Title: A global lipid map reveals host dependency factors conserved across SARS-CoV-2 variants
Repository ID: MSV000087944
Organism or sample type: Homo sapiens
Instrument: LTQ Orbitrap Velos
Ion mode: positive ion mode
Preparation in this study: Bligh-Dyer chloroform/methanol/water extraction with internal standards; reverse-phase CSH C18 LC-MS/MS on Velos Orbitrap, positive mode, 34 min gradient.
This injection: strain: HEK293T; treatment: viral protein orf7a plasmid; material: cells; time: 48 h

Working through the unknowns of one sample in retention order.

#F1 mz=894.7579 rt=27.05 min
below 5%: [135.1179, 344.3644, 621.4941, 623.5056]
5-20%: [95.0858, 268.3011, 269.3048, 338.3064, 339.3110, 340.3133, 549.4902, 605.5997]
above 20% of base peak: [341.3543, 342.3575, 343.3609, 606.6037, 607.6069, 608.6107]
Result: The ion is C57H100NO6+.

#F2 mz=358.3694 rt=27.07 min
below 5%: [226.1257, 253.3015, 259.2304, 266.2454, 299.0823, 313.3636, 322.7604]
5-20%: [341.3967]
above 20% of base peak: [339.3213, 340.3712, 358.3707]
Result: The ion is C22H48NO2+. This scan alone may not settle the call.

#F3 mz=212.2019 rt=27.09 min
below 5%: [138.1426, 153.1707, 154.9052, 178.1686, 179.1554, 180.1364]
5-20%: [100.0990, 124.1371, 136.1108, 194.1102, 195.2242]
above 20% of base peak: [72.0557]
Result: Best ion formula, uncertain: C13H26NO+.

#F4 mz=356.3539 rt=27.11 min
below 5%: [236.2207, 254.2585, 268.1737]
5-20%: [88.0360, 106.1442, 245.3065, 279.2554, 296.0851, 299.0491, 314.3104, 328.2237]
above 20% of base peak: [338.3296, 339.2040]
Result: Best ion formula, uncertain: C22H46NO2+. Much of the strong signal is not assigned to this ion.

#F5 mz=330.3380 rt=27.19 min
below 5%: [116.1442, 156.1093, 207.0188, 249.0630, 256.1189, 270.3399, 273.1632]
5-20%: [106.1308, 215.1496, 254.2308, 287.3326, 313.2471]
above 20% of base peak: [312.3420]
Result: Best ion formula, uncertain: C20H44NO2+. Much of the strong signal is not assigned to this ion.

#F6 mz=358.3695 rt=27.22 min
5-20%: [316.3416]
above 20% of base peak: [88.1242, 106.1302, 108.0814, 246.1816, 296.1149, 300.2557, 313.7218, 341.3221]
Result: Best ion formula, uncertain: C22H48NO2+.

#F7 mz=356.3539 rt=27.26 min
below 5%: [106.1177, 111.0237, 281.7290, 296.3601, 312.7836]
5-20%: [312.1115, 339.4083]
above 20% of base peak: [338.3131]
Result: Best ion formula, uncertain: C22H46NO2+. Much of the strong signal is not assigned to this ion.

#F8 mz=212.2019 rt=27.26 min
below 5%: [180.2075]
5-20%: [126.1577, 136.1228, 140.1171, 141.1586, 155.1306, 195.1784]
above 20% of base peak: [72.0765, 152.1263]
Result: Best ion formula, uncertain: C13H26NO+. Much of the strong signal is not assigned to this ion.

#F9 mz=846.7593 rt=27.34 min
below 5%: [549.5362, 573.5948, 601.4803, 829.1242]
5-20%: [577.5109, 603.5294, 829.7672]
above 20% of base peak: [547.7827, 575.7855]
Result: Best ion formula, uncertain: C53H100NO6+. Much of the strong signal is not assigned to this ion.

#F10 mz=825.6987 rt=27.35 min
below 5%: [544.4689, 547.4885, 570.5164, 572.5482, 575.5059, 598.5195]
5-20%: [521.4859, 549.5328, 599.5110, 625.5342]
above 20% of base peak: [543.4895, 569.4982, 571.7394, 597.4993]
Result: The ion is C51H94NaO6+. This scan alone may not settle the call. Much of the strong signal is not assigned to this ion.

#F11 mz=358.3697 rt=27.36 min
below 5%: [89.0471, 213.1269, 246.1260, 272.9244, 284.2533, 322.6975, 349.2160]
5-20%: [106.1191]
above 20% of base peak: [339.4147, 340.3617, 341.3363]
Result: The ion is C22H48NO2+.

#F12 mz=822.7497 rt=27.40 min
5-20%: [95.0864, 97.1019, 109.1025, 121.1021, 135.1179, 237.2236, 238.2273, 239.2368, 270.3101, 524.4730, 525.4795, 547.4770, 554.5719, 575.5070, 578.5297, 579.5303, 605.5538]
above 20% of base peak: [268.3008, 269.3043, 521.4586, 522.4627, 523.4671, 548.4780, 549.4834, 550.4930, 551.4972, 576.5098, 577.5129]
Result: The ion is C51H98NO6+. What was isolated is the M+2 isotope of that ion.

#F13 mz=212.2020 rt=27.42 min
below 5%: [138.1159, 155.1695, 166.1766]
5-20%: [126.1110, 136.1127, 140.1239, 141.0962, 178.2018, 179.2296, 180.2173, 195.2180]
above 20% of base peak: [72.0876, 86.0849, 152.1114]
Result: Best ion formula, uncertain: C13H26NO+. Much of the strong signal is not assigned to this ion.

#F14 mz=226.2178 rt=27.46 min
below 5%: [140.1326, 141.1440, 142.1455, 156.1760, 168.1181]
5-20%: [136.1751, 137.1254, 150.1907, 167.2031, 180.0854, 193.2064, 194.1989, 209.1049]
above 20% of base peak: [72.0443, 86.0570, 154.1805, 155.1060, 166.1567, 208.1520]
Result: Best ion formula, uncertain: C14H28NO+. This scan alone may not settle the call. Much of the strong signal is not assigned to this ion.

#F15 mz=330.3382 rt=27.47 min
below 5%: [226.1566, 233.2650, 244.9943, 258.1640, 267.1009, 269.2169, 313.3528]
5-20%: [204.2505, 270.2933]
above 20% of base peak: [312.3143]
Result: Best ion formula, uncertain: C20H44NO2+. Much of the strong signal is not assigned to this ion.

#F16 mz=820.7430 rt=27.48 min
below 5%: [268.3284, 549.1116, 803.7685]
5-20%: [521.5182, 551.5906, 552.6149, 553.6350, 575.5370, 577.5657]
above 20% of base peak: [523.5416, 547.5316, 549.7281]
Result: Best ion formula, uncertain: C51H98NO6+.

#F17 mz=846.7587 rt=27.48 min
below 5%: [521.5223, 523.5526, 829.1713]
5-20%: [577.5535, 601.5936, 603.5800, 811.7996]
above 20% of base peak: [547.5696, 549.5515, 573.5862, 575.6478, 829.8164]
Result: Best ion formula, uncertain: C53H100NO6+.

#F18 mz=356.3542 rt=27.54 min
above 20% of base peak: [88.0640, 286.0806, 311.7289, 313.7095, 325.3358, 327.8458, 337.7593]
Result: Best ion formula, uncertain: C22H46NO2+. Much of the strong signal is not assigned to this ion.

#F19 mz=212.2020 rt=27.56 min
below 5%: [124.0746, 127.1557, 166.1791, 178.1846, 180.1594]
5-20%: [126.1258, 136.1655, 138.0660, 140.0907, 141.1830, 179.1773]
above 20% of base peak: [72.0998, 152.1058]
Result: Best ion formula, uncertain: C13H26NO+. Much of the strong signal is not assigned to this ion.
